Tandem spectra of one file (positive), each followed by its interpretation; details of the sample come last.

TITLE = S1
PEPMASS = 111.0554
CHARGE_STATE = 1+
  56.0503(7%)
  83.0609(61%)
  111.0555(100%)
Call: C5H7N2O+; most likely C5H6N2O as [M+H]+. No structure assigned. Elutes at 4.0 min. CE 35.
Peaks: 56.0503: C3H6N+ (C2HNO lost) | 83.0609: C4H7N2+ (CO lost) | 111.0555: C5H7N2O+ (precursor)

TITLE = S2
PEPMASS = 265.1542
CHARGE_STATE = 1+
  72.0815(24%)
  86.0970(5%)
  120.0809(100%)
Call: C14H21N2O3+; most likely C14H20N2O3 as [M+H]+. No structure assigned. Likely class: Carboxylic acids and derivatives. Elutes at 4.0 min. CE 35.
Peaks: 72.0815: C4H10N+ | 86.0970: C5H12N+ | 120.0809: C8H10N+
Candidates for C14H20N2O3 [M+H]+, with the chance of each: Valylphenylalanine, CC(C)C(N)C(=O)NC(Cc1ccccc1)C(=O)O, p=0.10 | not listed, p=0.90

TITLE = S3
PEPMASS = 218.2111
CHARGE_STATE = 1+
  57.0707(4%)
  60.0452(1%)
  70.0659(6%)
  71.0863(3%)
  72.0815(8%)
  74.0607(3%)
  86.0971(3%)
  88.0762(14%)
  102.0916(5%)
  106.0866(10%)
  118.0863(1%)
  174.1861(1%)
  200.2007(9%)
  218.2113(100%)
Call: [M+H]+ of C12H27NO2; best candidate, uncertain: 2-[2-hydroxyethyl(octyl)amino]ethanol, CCCCCCCCN(CCO)CCO. Likely class: Organonitrogen compounds. Elutes at 4.0 min. CE 35.
Peaks: 57.0707: C4H9+ | 60.0452: C2H6NO+ | 70.0659: C4H8N+ | 71.0863: C5H11+ | 72.0815: C4H10N+ | 74.0607: C3H8NO+ | 86.0971: C5H12N+ | 88.0762: C4H10NO+ | 102.0916: C5H12NO+ | 106.0866: C4H12NO2+ | 118.0863: C5H12NO2+ | 174.1861: C10H24NO+ (C2H4O lost) | 200.2007: C12H26NO+ (H2O lost) | 218.2113: C12H28NO2+ (precursor)
Candidates, with the chance of each: 2-[2-hydroxyethyl(octyl)amino]ethanol, CCCCCCCCN(CCO)CCO as [M+H]+, p=0.57 | Dodecanoic acid, CCCCCCCCCCCC(=O)O as [M+NH4]+, p=0.07 | not listed, p=0.36

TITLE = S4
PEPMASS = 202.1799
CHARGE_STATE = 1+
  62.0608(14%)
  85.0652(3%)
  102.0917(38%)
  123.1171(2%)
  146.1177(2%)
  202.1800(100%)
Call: [M+H]+ of C11H23NO2, probably 4-Hydroxy-1-(2-hydroxyethyl)-2,2,6,6-tetramethylpiperidine, CC1(C)CC(O)CC(C)(C)N1CCO. Likely class: Piperidines. Elutes at 4.0 min. CE 35.
Peaks: 62.0608: C2H8NO+ | 85.0652: C5H9O+ | 102.0917: C5H12NO+ | 123.1171: C9H15+ (C2H9NO2 lost) | 146.1177: C7H16NO2+ (C4H8 lost) | 202.1800: C11H24NO2+ (precursor)
Candidates for C11H23NO2 [M+H]+, with the chance of each: 4-Hydroxy-1-(2-hydroxyethyl)-2,2,6,6-tetramethylpiperidine, CC1(C)CC(O)CC(C)(C)N1CCO, p=0.78 | 1-(2-hydroxyethyl)-2,2,5,6-tetramethylpiperidin-4-ol, CC1C(O)CC(C)(C)N(CCO)C1C, p=0.04 | 1-(2-hydroxyethyl)-2,2,5,5-tetramethylpiperidin-4-ol, CC1(C)CN(CCO)C(C)(C)CC1O, p=0.04 | not listed, p=0.14

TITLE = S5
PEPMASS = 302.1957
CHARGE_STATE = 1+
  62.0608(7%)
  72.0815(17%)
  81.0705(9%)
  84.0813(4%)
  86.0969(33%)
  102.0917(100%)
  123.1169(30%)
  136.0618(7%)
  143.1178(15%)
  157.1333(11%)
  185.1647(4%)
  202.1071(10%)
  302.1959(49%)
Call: Tentative composition C15H28NO5+. Elutes at 4.0 min. CE 35.
Peaks: 62.0608: C2H8NO+ | 72.0815: C4H10N+ | 81.0705: C6H9+ | 84.0813: C5H10N+ | 86.0969: C5H12N+ | 102.0917: C5H12NO+ | 123.1169: C9H15+ | 136.0618: C4H10NO4+ | 202.1071: C9H16NO4+ | 302.1959: C15H28NO5+ (precursor)
Candidates for C15H27NO5 [M+H]+, with the chance of each: CC1(C)CC(OC(=O)CCC(=O)O)CC(C)(C)N1CCO, p=0.09 | CCON1C(C)(C)CC(OC(=O)CCC(=O)O)CC1(C)C, p=0.05 | not listed, p=0.86

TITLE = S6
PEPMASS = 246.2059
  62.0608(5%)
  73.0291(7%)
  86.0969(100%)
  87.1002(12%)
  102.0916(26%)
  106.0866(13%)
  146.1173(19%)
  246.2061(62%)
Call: Tentative composition C13H28NO3+. Elutes at 4.0 min. CE 35.
Peaks: 62.0608: C2H8NO+ | 73.0291: C3H5O2+ | 86.0969: C5H12N+ | 102.0916: C5H12NO+ | 106.0866: C4H12NO2+ | 146.1173: C7H16NO2+ | 246.2061: C13H28NO3+ (precursor)
Candidates for C13H27NO3 [M+H]+, with the chance of each: CC1(C)CC(O)CC(C)(C)N1CCOCCO (in silico), p=0.07 | CC(C)(O)CON1C(C)(C)CC(O)CC1(C)C, p=0.04 | not listed, p=0.89

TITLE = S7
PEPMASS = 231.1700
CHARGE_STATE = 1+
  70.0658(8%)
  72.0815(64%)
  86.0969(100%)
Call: Tentatively ValylIsoleucine, CCC(C)C(NC(=O)C(N)C(C)C)C(=O)O or a related isomer (C11H22N2O3, [M+H]+). Likely class: Carboxylic acids and derivatives. Elutes at 4.1 min. CE 35.
Peaks: 70.0658: C4H8N+ | 72.0815: C4H10N+ | 86.0969: C5H12N+

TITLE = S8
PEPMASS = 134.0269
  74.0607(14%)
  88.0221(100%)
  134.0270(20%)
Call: [M+H]+ of C4H7NO2S, probably Thiazolidine-4-carboxylic acid, O=C(O)C1CSCN1. Likely class: Carboxylic acids and derivatives. Elutes at 4.1 min. CE 35.
Peaks: 74.0607: C3H8NO+ (COS lost) | 88.0221: C3H6NS+ (CH2O2 lost) | 134.0270: C4H8NO2S+ (precursor)
Candidates for C4H7NO2S [M+H]+, with the chance of each: Thiazolidine-4-carboxylic acid, O=C(O)C1CSCN1, p=0.72 | 3,4-dihydro-2H-1,3-thiazole-1-carboxylic acid, O=C(O)S1=CCNC1, p=0.06 | 1,3-thiazolidin-4-yl formate, O=COC1CSCN1, p=0.03 | not listed, p=0.19

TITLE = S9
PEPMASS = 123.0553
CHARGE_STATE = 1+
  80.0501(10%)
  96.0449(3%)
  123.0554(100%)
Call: [M+H]+ of C6H6N2O, probably Nicotinamide, NC(=O)c1cccnc1. Likely class: Pyridines and derivatives. Elutes at 4.1 min. CE 35.
Peaks: 80.0501: C5H6N+ (HNCO lost) | 96.0449: C5H6NO+ (HCN lost) | 123.0554: C6H7N2O+ (precursor)
Candidates for C6H6N2O [M+H]+, with the chance of each: Nicotinamide, NC(=O)c1cccnc1, p=0.89 | Isonicotinamide, NC(=O)c1ccncc1, p=0.08 | not listed, p=0.03

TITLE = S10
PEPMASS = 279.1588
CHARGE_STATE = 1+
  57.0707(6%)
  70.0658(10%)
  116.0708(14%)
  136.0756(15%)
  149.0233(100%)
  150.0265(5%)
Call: Likely Dibutyl phthalate, CCCCOC(=O)c1ccccc1C(=O)OCCCC or a close isomer (C16H22O4, [M+H]+). Likely class: Benzene and substituted derivatives. Elutes at 4.1 min. CE 35.
Peaks: 57.0707: C4H9+ | 149.0233: C8H5O3+
Candidates for C16H22O4 [M+H]+, with the chance of each: Dibutyl phthalate, CCCCOC(=O)c1ccccc1C(=O)OCCCC, p=0.73 | Diisobutyl phthalate, CC(C)COC(=O)c1ccccc1C(=O)OCC(C)C, p=0.06 | not listed, p=0.21

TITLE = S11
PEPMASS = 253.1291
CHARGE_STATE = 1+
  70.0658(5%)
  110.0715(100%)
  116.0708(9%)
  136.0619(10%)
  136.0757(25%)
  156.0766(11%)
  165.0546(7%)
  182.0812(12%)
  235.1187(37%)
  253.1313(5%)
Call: Tentatively Histidylproline, NC(Cc1c[nH]cn1)C(=O)N1CCCC1C(=O)O or a related isomer (C11H16N4O3, [M+H]+). Likely class: Carboxylic acids and derivatives. Elutes at 4.2 min. CE 35.
Peaks: 70.0658: C4H8N+ | 110.0715: C5H8N3+ | 116.0708: C5H10NO2+ | 136.0757: C8H10NO+ | 156.0766: C6H10N3O2+ (C5H7NO lost) | 165.0546: C9H9O3+ (C2H8N4 lost) | 182.0812: C9H12NO3+ (C2H5N3 lost) | 253.1313: C11H17N4O3+ (precursor)
Candidates for C11H16N4O3 [M+H]+, with the chance of each: Histidylproline, NC(Cc1c[nH]cn1)C(=O)N1CCCC1C(=O)O, p=0.53 | Pro-His, O=C(O)C(Cc1cnc[nH]1)NC(=O)C1CCCN1, p=0.03 | not listed, p=0.44

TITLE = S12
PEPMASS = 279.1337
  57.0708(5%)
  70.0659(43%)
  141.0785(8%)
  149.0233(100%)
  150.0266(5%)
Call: Tentative composition C14H19N2O4+. The spectrum may be mixed. Elutes at 4.3 min. CE 35.
Peaks: 57.0708: C4H9+ | 70.0659: C4H8N+ | 149.0233: C8H5O3+

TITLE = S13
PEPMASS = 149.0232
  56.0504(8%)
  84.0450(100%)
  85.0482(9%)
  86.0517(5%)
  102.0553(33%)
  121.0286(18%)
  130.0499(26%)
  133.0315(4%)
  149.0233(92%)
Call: Tentative composition C8H5O3+. Some main peaks are unassigned, so the spectrum may be mixed. Elutes at 4.3 min. CE 35.

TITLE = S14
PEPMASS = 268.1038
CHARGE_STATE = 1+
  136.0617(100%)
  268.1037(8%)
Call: [M+H]+ of C10H13N5O4, probably Adenosine, Nc1ncnc2c1ncn2C1OC(CO)C(O)C1O. Elutes at 4.3 min. CE 35.
Peaks: 136.0617: C5H6N5+ protonated adenine | 268.1037: C10H14N5O4+ (precursor)
Candidates for C10H13N5O4 [M+H]+, with the chance of each: Adenosine, Nc1ncnc2c1ncn2C1OC(CO)C(O)C1O, p=0.78 | not listed, p=0.22

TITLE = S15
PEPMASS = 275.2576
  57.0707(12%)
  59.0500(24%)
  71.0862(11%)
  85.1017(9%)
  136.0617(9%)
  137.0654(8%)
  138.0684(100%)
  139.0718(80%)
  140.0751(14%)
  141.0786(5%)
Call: C16H35O3+; most likely C16H34O3 as [M+H]+. No structure assigned. The spectrum may be mixed. Elutes at 4.4 min. CE 35.

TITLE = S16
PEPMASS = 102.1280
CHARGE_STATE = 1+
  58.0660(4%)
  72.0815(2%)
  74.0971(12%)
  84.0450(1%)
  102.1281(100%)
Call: [M+H]+ of C6H15N, probably Triethylamine, CCN(CC)CC. Elutes at 4.4 min. CE 35.
Peaks: 58.0660: C3H8N+ (C3H8 lost) | 72.0815: C4H10N+ (C2H6 lost) | 74.0971: C4H12N+ (C2H4 lost) | 102.1281: C6H16N+ (precursor)
Candidates for C6H15N [M+H]+, with the chance of each: Triethylamine, CCN(CC)CC, p=0.77 | not listed, p=0.23

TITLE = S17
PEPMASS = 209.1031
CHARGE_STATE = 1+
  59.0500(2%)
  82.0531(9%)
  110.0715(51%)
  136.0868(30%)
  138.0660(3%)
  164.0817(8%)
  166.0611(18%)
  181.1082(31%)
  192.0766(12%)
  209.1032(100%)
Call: C9H13N4O2+; most likely C9H12N4O2 as [M+H]+. No structure assigned. Likely class: Carboxylic acids and derivatives. Elutes at 4.4 min. CE 35.
Peaks: 59.0500: C3H7O+ | 110.0715: C5H8N3+ (C4H5NO2 lost) | 136.0868: C7H10N3+ (C2H3NO2 lost) | 138.0660: C6H8N3O+ (C3H5NO lost) | 164.0817: C8H10N3O+ (CH3NO lost) | 166.0611: C7H8N3O2+ (C2H5N lost) | 181.1082: C8H13N4O+ (CO lost) | 192.0766: C9H10N3O2+ (NH3 lost) | 209.1032: C9H13N4O2+ (precursor)
Candidates, with the chance of each: 3-(1H-imidazol-5-ylmethyl)-6-methylpiperazine-2,5-dione, CC1NC(=O)C(Cc2cnc[nH]2)NC1=O as [M+H]+ (in silico), p=0.10 | Alanylhistidine, CC(N)C(=O)NC(Cc1cnc[nH]1)C(=O)O as [M+H-H2O]+, p=0.06 | 3-(1H-imidazol-5-ylmethyl)-1-methylpiperazine-2,5-dione, CN1CC(=O)NC(Cc2cnc[nH]2)C1=O as [M+H]+, p=0.03 | not listed, p=0.81

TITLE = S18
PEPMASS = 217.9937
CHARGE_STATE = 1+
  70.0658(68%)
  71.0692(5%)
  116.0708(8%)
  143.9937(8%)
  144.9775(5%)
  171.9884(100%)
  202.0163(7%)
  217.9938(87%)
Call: Neutral losses: CH2O2 to 171.9884. No formula scored well. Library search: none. Elutes at 4.6 min. CE 35.

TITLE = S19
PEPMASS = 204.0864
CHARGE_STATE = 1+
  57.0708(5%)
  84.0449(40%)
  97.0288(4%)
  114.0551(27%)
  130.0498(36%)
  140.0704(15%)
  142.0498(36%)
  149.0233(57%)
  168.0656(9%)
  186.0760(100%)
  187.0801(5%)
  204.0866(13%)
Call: C8H14NO5+; most likely C8H13NO5 as [M+H]+. No structure assigned. Likely class: Carboxylic acids and derivatives. Elutes at 4.7 min. CE 35.
Peaks: 57.0708: C4H9+ | 84.0449: C4H6NO+ | 97.0288: C5H5O2+ | 114.0551: C5H8NO2+ (C3H6O3 lost) | 130.0498: C5H8NO3+ (C3H6O2 lost) | 140.0704: C7H10NO2+ (CH2O2 + H2O lost) | 142.0498: C6H8NO3+ (C2H6O2 lost) | 168.0656: C8H10NO3+ (2 H2O lost) | 186.0760: C8H12NO4+ (H2O lost) | 204.0866: C8H14NO5+ (precursor)
Candidates for C8H13NO5 [M+H]+, with the chance of each: CC(C(O)O)N1C(=O)CCC1C(=O)O (in silico), p=0.08 | 1-(2,3-dihydroxypropyl)-5-oxopyrrolidine-2-carboxylic acid, O=C(O)C1CCC(=O)N1CC(O)CO, p=0.06 | not listed, p=0.86

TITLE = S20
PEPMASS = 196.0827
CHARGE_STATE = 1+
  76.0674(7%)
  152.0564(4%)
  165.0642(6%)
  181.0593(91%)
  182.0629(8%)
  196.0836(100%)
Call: C7H10N5O2+; most likely C7H9N5O2 as [M+H]+. No structure assigned. Elutes at 4.7 min. CE 35.
Peaks: 152.0564: C5H6N5O+ (C2H4O lost) | 181.0593: C6H7N5O2+• | 196.0836: C7H10N5O2+ (precursor)

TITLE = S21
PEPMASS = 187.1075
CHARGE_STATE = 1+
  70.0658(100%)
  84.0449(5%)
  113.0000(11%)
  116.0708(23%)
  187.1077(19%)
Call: Tentatively Alanyl-proline, CC(N)C(=O)N1CCCC1C(=O)O or a related isomer (C8H14N2O3, [M+H]+). Likely class: Carboxylic acids and derivatives. Elutes at 4.8 min. CE 35.
Peaks: 70.0658: C4H8N+ | 84.0449: C4H6NO+ | 116.0708: C5H10NO2+ (C3H5NO lost) | 187.1077: C8H15N2O3+ (precursor)
Candidates for C8H14N2O3 [M+H]+, with the chance of each: Alanyl-proline, CC(N)C(=O)N1CCCC1C(=O)O, p=0.68 | not listed, p=0.32

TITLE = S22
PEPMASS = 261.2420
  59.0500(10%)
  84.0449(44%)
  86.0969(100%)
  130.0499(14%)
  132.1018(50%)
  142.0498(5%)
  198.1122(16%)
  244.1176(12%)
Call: No formula scored well. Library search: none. The spectrum may be mixed. Elutes at 4.9 min. CE 35.

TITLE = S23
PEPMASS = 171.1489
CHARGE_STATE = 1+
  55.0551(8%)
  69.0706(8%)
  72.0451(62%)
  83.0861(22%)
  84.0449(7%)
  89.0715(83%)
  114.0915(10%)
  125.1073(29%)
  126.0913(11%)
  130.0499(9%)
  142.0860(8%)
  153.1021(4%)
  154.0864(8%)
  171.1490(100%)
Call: Tentatively 3-Cyclohexyl-1,1-dimethylurea, CN(C)C(=O)NC1CCCCC1 or a related isomer (C9H18N2O, [M+H]+). Elutes at 4.9 min. CE 35.
Peaks: 55.0551: C4H7+ | 69.0706: C5H9+ | 72.0451: C3H6NO+ (C6H13N lost) | 83.0861: C6H11+ (C3H8N2O lost) | 84.0449: C4H6NO+ (C5H13N lost) | 89.0715: C3H9N2O+ (C6H10 lost) | 114.0915: C6H12NO+ (C3H7N lost) | 125.1073: C7H13N2+ (C2H6O lost) | 126.0913: C7H12NO+ (C2H7N lost) | 171.1490: C9H19N2O+ (precursor)
Candidates for C9H18N2O [M+H]+, with the chance of each: 3-Cyclohexyl-1,1-dimethylurea, CN(C)C(=O)NC1CCCCC1, p=0.31 | not listed, p=0.69

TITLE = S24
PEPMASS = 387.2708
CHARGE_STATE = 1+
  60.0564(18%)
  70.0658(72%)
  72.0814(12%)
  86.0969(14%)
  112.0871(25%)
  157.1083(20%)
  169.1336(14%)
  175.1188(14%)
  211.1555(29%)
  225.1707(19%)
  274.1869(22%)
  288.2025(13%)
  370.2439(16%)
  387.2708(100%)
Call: C17H35N6O4+; most likely C17H34N6O4 as [M+H]+. No structure assigned. Likely class: Polypeptides. Elutes at 5.0 min. CE 35.
Peaks: 70.0658: C4H8N+ | 72.0814: C4H10N+ | 86.0969: C5H12N+ | 112.0871: C5H10N3+ | 157.1083: C6H13N4O+ | 169.1336: C9H17N2O+ | 175.1188: C6H15N4O2+ | 211.1555: C10H19N4O+ | 387.2708: C17H35N6O4+ (precursor)
Candidates for C17H34N6O4 [M+H]+, with the chance of each: Arg-Val-Ile, CCC(C)C(NC(=O)C(NC(=O)C(N)CCCN=C(N)N)C(C)C)C(=O)O, p=0.17 | Arg-Val-Leu, CC(C)CC(NC(=O)C(NC(=O)C(N)CCCN=C(N)N)C(C)C)C(=O)O, p=0.09 | not listed, p=0.74

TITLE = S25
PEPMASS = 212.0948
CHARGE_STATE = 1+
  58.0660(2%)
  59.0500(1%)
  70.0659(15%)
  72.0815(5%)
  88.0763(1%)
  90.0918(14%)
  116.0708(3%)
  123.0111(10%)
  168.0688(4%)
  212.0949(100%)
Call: Tentative composition C7H18NO4S+. Elutes at 5.0 min. CE 35.
Peaks: 58.0660: C3H8N+ | 59.0500: C3H7O+ | 70.0659: C4H8N+ | 72.0815: C4H10N+ | 88.0763: C4H10NO+ | 90.0918: C4H12NO+ | 116.0708: C5H10NO2+ (C2H8O2S lost) | 123.0111: C3H7O3S+ (C4H11NO lost) | 168.0688: C5H14NO3S+ (C2H4O lost) | 212.0949: C7H18NO4S+ (precursor)
Candidates for C7H17NO4S [M+H]+, with the chance of each: C[N+](C)(CCO)CCCS(=O)(=O)[O-], p=0.46 | not listed, p=0.54

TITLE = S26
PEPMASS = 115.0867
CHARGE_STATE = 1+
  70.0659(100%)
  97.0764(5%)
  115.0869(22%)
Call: C5H11N2O+; most likely C5H10N2O as [M+H]+. No structure assigned. Likely class: Carboxylic acids and derivatives. Elutes at 5.0 min. CE 35.
Peaks: 70.0659: C4H8N+ (CH3NO lost) | 97.0764: C5H9N2+ (H2O lost) | 115.0869: C5H11N2O+ (precursor)
Candidates, with the chance of each: 3-aminopiperidin-2-one, NC1CCCNC1=O as [M+H]+, p=0.37 | prolinamide, NC(=O)C1CCCN1 as [M+H]+, p=0.06 | Ornithine, NCCCC(N)C(=O)O as [M+H-H2O]+, p=0.05 | not listed, p=0.52

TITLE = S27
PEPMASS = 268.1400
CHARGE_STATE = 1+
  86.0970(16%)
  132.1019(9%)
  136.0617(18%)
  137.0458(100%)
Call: C11H18N5O3+; most likely C11H17N5O3 as [M+H]+. No structure assigned. Elutes at 5.0 min. CE 35.
Peaks: 86.0970: C5H12N+ | 132.1019: C6H14NO2+ | 136.0617: C5H6N5+ | 137.0458: C5H5N4O+

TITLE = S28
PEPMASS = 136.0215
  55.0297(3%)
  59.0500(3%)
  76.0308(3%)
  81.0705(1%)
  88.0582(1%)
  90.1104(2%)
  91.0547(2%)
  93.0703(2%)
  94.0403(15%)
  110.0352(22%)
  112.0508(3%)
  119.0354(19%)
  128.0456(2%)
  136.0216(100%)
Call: Tentative composition C7H6NS+. This spectrum alone may not be enough to confirm it. Elutes at 5.1 min. CE 35.

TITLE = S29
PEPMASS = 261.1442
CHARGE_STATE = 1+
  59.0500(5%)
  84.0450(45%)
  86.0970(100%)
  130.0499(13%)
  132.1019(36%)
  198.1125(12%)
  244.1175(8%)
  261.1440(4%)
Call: Tentatively 2-[[(4S)-4-amino-4-carboxybutanoyl]amino]hexanoic acid, CCCCC(NC(=O)CCC(N)C(=O)O)C(=O)O or a related isomer (C11H20N2O5, [M+H]+). Likely class: Carboxylic acids and derivatives. Elutes at 5.1 min. CE 35.
Peaks: 59.0500: C3H7O+ | 84.0450: C4H6NO+ | 86.0970: C5H12N+ | 130.0499: C5H8NO3+ | 132.1019: C6H14NO2+ | 198.1125: C10H16NO3+ (CH5NO2 lost) | 261.1440: C11H21N2O5+ (precursor)
Candidates for C11H20N2O5 [M+H]+, with the chance of each: gamma-Glutamylleucine, CC(C)CC(NC(=O)CCC(N)C(=O)O)C(=O)O, p=0.30 | gamma-Glu-Ile, CCC(C)C(NC(=O)CCC(N)C(=O)O)C(=O)O, p=0.15 | 2-[[(4S)-4-amino-4-carboxybutanoyl]amino]hexanoic acid, CCCCC(NC(=O)CCC(N)C(=O)O)C(=O)O, p=0.08 | not listed, p=0.47

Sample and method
Listed for the study as a whole: Human (Intestinal bacteria), Mouse (Intestinal bacteria), Bacteroides (B.fragilis and B.thetaiotaomicron)
Mass spectrometer: Thermo Q-Exactive HF
Study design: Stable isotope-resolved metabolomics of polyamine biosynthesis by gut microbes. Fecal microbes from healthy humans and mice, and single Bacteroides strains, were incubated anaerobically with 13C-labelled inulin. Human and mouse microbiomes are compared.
Sample metadata: treatment: 13C-labelled inulin tracer; method: HILIC-HRMS; time: 24 h; material: microbial cells; sample source: Human feces
Project: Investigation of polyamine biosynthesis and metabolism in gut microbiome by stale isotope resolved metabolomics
